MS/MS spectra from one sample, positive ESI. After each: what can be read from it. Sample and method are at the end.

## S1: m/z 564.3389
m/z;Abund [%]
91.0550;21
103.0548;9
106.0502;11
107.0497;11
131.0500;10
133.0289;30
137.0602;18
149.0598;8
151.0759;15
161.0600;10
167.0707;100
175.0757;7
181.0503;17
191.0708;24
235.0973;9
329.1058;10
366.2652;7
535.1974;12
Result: Fragments with one fitting formula: 107.0497 C7H7O+, 106.0502 C3H8NO3+, 103.0548 C8H7+, 91.0550 C7H7+. Often a marker: 91.0550 (benzyl or tropylium); isomers are possible. Elutes at 902 s.

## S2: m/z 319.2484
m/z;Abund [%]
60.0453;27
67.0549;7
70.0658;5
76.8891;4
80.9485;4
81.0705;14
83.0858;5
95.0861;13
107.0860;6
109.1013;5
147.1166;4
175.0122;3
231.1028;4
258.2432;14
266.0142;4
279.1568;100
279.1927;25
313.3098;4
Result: Fragments with one fitting formula: 107.0860 C8H11+, 95.0861 C7H11+, 81.0705 C6H9+, 70.0658 C4H8N+, 67.0549 C5H7+. Elutes at 880 s.

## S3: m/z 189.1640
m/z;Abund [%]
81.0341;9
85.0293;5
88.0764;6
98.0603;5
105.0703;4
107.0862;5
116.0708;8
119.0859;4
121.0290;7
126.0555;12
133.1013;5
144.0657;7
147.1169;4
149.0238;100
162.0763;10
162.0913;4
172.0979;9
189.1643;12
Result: Tentative composition C14H21+. This spectrum alone may not be enough to confirm it. Some main peaks are unassigned, so the spectrum may be mixed. Elutes at 857 s.

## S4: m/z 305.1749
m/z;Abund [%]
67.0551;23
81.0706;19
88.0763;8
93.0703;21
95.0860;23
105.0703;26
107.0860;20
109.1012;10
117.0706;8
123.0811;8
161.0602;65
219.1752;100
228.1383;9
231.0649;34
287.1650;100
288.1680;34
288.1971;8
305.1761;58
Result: Precursor loses H2O to 287.1650, C3H2O3 to 219.1752. Tentative composition C18H25O4+. This spectrum alone may not be enough to confirm it. (p = 0.59). Elutes at 862 s.

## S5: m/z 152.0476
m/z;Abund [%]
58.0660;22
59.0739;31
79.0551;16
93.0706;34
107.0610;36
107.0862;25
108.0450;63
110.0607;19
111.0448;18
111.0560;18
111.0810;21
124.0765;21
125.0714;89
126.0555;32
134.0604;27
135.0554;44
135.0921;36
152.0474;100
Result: Fragments with one fitting formula: 111.0448 C6H7O2+, 108.0450 C6H6NO+, 79.0551 C6H7+. Elutes at 903 s.

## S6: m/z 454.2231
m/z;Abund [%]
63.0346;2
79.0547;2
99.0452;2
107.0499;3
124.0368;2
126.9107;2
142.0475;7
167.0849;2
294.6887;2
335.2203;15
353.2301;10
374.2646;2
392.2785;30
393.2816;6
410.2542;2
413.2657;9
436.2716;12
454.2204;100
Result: Fragments with one fitting formula: 107.0499 C7H7O+, 79.0547 C6H7+. Elutes at 858 s.

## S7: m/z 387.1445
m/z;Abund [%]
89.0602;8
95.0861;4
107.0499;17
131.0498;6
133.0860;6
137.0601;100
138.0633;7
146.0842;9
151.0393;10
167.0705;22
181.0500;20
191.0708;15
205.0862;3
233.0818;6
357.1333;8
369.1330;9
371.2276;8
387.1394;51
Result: Fragments with one fitting formula: 151.0393 C8H7O3+, 107.0499 C7H7O+, 89.0602 C4H9O2+. Elutes at 898 s.

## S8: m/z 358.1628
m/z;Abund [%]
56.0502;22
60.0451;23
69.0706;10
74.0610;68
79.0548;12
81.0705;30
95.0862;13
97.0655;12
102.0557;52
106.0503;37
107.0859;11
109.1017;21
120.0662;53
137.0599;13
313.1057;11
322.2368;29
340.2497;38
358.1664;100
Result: Precursor loses C2H7N to 313.1057. Fragments with one fitting formula: 120.0662 C4H10NO3+, 109.1017 C8H13+, 106.0503 C3H8NO3+, 102.0557 C4H8NO2+, 95.0862 C7H11+, 81.0705 C6H9+, 79.0548 C6H7+, 60.0451 C2H6NO+. Elutes at 869 s.

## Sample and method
Sample origin: Cyrtopodium glutiniferum
Acquired on: Q Exactive Plus
Study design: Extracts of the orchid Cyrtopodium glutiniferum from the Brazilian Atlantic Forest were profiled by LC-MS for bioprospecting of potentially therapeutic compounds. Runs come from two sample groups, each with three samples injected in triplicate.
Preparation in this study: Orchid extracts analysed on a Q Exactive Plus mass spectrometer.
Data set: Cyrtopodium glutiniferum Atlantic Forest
